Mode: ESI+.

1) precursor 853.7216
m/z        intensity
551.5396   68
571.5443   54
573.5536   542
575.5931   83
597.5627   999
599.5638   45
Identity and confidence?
Ion formula C53H98NaO6+; adduct and structure open. A better scan would help confirm this. RT 1674 s.

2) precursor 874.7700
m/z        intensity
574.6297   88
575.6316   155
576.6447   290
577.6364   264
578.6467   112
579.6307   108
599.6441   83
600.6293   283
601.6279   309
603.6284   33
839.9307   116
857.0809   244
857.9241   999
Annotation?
Best ion formula, uncertain: C55H102NO6+. The selected precursor is its M+2 isotope peak. RT 1647 s.

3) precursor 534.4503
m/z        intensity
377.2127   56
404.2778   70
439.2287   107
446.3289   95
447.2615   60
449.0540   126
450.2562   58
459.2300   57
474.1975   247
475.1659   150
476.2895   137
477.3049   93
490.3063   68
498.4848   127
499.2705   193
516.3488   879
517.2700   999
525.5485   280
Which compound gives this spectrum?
Best ion formula, uncertain: C33H60NO4+. A better scan would help confirm this. Much of the strong signal is not assigned to this ion. RT 1997 s.

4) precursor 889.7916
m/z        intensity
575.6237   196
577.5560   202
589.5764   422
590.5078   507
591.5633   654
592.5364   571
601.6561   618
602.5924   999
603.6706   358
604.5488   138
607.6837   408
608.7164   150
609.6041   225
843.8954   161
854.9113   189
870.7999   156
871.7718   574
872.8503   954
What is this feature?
Best ion formula, uncertain: C55H105N2O6+. This ion alone may not settle the call. RT 1670 s.

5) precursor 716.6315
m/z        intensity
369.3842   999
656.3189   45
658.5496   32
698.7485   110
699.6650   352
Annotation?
Best ion formula, uncertain: C49H82NO2+. A better scan would help confirm this. Much of the strong signal is not assigned to this ion. RT 1709 s.

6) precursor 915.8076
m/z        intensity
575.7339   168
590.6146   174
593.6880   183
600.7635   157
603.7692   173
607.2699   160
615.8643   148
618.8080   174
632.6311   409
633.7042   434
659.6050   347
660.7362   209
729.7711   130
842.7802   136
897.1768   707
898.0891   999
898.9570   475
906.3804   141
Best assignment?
Best ion formula, uncertain: C57H107N2O6+. This ion alone may not settle the call. RT 1668 s.

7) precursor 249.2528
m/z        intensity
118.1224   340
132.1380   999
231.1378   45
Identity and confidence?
Small ions: 132.1380 C7H18NO+, 118.1224 C6H16NO+. Formula: undetermined. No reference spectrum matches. RT 1982 s.

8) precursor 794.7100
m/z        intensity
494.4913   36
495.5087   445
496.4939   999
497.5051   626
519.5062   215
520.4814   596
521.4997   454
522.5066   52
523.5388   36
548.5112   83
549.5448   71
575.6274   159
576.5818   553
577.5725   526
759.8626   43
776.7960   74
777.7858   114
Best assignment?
Best ion formula, uncertain: C49H94NO6+. The selected precursor is its M+2 isotope peak. RT 1605 s.

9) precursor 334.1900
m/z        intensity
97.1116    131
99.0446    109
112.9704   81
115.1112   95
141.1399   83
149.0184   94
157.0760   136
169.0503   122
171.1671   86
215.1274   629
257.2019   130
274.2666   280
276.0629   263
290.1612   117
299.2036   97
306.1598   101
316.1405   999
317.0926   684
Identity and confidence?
Precursor loses C2H4 to 306.1598. Small ions: 157.0760 C10H9N2+, 115.1112 C7H15O+. Formula: undetermined. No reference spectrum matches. RT 2018 s.

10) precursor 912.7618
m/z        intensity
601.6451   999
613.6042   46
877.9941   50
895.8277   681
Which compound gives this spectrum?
Best ion formula, uncertain: C57H102NO7+. A better scan would help confirm this. RT 1585 s.

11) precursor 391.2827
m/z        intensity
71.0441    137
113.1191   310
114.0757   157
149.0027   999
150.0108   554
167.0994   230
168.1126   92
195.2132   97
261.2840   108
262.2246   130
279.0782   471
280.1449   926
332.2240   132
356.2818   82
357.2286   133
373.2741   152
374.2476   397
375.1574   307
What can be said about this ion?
Best ion formula, uncertain: C24H39O4+. Much of the strong signal is not assigned to this ion. RT 1542 s.

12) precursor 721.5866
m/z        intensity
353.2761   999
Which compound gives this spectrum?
Best ion formula, uncertain: C49H78NaO2+. A better scan would help confirm this. RT 1712 s.

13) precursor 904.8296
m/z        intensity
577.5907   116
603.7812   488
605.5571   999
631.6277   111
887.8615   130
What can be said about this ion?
Ion formula C57H110NO6+; adduct and structure open. A better scan would help confirm this. RT 1726 s.

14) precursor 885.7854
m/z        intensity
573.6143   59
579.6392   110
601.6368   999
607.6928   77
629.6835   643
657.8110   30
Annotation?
Ion formula C55H106NaO6+; adduct and structure open. A better scan would help confirm this. RT 1776 s.

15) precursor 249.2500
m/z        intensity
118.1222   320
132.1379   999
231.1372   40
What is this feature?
Formula: undetermined. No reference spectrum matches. RT 1940 s.

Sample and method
Source: Homo sapiens
Acquired on: LTQ Velos ETD
Material: blood plasma
Method: LC-MS/MS lipidomics, positive mode
Dataset: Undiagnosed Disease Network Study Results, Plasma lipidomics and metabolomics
